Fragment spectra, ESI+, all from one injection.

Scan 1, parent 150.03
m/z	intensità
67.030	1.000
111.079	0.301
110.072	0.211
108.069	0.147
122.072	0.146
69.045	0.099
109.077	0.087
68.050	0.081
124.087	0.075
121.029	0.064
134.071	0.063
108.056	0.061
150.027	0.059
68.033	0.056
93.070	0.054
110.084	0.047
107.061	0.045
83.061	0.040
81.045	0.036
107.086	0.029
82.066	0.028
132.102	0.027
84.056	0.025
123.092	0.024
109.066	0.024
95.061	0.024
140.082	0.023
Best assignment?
Formula: undetermined. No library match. Retention 0.8 min.

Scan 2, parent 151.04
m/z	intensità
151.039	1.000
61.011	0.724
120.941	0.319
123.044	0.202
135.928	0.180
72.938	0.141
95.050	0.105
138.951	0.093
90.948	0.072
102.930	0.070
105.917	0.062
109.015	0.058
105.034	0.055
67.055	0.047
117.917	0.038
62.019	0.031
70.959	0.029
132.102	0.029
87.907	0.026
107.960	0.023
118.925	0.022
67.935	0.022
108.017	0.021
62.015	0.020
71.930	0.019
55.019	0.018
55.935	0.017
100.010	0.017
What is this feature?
Low-mass fragments fit 123.044 C7H7O2+, 95.050 C6H7O+. Formula: undetermined. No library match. Retention 0.9 min.

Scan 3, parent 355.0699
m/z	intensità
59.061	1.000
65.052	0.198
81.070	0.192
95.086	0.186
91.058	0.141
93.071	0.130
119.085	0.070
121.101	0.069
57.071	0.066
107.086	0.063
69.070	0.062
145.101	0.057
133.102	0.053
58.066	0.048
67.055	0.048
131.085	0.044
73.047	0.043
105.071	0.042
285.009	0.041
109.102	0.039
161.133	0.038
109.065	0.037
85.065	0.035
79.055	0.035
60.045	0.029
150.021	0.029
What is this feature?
Reads as siloxane background ion. A better scan would help confirm this. (p = 0.93). Retention 0.8 min.

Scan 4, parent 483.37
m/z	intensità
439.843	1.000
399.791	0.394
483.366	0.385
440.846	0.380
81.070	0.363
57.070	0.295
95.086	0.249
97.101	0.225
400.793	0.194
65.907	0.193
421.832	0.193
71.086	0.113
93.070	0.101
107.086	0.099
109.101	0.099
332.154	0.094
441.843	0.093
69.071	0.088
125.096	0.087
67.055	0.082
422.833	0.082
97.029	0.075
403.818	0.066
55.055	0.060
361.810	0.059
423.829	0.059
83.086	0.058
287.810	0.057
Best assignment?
Low-mass fragments fit 125.096 C8H13O+, 109.101 C8H13+, 107.086 C8H11+, 97.101 C7H13+, 97.029 C5H5O2+, 95.086 C7H11+, 93.070 C7H9+, 83.086 C6H11+, 81.070 C6H9+, 71.086 C5H11+, 67.055 C5H7+. Formula: undetermined. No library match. Retention 0.8 min.

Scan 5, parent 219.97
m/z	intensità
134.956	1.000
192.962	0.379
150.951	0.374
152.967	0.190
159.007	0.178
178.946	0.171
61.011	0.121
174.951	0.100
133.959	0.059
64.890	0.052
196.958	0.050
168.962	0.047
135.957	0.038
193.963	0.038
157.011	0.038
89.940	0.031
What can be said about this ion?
Reads as inorganic or metal-containing ion. (p = 0.80). Retention 0.8 min.

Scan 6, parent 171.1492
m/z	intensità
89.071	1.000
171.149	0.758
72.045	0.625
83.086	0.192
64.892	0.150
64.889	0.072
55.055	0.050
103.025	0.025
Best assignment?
Low-mass fragments fit 89.071 C3H9N2O+, 83.086 C6H11+. Formula: undetermined. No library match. Retention 0.3 min.

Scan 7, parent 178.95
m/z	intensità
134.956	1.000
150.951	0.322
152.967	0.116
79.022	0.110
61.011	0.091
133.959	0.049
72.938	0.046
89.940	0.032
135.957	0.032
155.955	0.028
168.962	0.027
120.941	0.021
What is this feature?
Reads as inorganic or metal-containing ion. (p = 0.80). Retention 0.8 min.

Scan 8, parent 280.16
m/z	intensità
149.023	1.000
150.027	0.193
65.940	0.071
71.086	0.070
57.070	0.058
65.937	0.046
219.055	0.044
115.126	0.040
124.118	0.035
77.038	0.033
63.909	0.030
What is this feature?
Low-mass fragments fit 71.086 C5H11+, 57.070 C4H9+. Formula: undetermined. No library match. Retention 0.7 min.

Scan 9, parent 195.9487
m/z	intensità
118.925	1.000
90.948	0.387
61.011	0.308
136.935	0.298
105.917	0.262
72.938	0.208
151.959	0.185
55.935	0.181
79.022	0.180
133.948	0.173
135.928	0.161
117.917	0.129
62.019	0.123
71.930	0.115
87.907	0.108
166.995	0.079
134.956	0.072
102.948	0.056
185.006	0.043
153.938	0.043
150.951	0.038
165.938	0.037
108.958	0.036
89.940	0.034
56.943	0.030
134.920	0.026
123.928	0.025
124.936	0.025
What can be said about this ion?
Reads as inorganic or metal-containing ion. (p = 0.80). Retention 0.9 min.

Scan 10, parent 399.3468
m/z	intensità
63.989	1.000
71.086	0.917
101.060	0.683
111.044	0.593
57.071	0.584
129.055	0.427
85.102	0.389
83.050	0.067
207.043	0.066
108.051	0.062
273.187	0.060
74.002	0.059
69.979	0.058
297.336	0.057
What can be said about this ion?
Low-mass fragments fit 129.055 C6H9O3+, 111.044 C6H7O2+, 101.060 C5H9O2+, 85.102 C6H13+, 71.086 C5H11+. Formula: undetermined. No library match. Retention 0.2 min.

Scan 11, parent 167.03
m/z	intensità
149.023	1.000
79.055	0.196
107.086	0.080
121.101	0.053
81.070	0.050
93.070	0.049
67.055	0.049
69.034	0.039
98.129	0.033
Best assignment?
Formula: undetermined. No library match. Retention 0.7 min.

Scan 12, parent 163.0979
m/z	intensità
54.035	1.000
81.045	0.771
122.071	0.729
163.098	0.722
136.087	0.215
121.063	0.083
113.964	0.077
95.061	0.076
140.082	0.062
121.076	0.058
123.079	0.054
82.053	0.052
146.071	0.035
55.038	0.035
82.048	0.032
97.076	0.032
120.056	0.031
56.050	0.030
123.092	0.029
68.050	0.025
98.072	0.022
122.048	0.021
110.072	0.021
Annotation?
Low-mass fragments fit 136.087 C7H10N3+, 122.071 C6H8N3+, 121.076 C7H9N2+, 95.061 C5H7N2+, 81.045 C4H5N2+. Formula: undetermined. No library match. Retention 0.8 min.

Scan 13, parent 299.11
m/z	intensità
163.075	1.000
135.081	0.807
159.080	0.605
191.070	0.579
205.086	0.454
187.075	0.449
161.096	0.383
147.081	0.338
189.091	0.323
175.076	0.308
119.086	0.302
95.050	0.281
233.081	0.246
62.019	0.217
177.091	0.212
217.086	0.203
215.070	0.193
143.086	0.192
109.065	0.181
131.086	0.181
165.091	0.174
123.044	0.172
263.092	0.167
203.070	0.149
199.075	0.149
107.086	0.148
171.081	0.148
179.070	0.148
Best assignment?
Low-mass fragments fit 161.096 C11H13O+, 159.080 C11H11O+, 143.086 C11H11+, 135.081 C9H11O+, 131.086 C10H11+, 123.044 C7H7O2+, 119.086 C9H11+, 109.065 C7H9O+, 107.086 C8H11+, 95.050 C6H7O+. Formula: undetermined. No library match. Retention 0.9 min.

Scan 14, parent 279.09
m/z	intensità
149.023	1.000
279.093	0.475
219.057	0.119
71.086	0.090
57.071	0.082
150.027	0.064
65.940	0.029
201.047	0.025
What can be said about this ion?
Low-mass fragments fit 71.086 C5H11+. Formula: undetermined. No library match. Retention 0.3 min.

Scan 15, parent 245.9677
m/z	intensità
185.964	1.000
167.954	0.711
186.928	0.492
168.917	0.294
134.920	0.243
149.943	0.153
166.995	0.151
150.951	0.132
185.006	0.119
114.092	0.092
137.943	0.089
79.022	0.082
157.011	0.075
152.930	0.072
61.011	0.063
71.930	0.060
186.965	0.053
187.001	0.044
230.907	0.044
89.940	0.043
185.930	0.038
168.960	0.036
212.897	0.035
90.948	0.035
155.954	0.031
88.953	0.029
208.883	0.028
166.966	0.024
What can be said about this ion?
Reads as inorganic or metal-containing ion. (p = 0.80). Retention 0.9 min.

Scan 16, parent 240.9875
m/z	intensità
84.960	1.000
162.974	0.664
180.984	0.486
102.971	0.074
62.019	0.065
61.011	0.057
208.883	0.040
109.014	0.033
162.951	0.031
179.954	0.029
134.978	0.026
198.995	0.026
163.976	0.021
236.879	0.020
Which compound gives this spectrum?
Reads as inorganic or metal-containing ion. (p = 0.80). Retention 0.9 min.

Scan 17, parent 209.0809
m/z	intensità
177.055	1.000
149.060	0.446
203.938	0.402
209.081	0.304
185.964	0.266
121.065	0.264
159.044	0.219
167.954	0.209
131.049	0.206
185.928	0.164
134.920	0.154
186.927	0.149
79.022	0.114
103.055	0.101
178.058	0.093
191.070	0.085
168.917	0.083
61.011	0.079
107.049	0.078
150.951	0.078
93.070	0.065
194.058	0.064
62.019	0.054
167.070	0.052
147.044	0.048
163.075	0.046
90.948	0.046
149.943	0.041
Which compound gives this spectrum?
Low-mass fragments fit 121.065 C8H9O+, 107.049 C7H7O+, 103.055 C8H7+, 93.070 C7H9+. Formula: undetermined. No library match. Retention 0.9 min.

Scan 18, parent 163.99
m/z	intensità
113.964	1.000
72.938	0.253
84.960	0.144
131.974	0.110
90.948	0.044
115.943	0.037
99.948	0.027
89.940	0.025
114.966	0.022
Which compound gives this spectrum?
Reads as inorganic or metal-containing ion. (p = 0.80). Retention 0.8 min.

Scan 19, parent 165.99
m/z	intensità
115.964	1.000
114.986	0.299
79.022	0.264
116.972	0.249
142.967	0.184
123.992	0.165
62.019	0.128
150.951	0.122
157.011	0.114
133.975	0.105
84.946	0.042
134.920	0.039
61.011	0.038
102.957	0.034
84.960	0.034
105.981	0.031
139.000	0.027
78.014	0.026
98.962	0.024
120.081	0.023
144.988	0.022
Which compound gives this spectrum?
Reads as inorganic or metal-containing ion. (p = 0.80). Retention 0.8 min.

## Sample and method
Species: Euphorbiaceae
Mass spectrometer: Q-Exactive Plus
Preparation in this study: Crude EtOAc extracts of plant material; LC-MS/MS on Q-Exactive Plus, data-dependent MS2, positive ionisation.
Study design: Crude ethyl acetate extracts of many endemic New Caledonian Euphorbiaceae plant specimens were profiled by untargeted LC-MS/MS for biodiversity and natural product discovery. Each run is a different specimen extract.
Extract: ethyl acetate
Material: plant crude extract
Method: Q-Exactive Plus, ddMS2, positive mode
Setting: New Caledonia
Study: New Caledonian Euphorbiaceae part2
Accession: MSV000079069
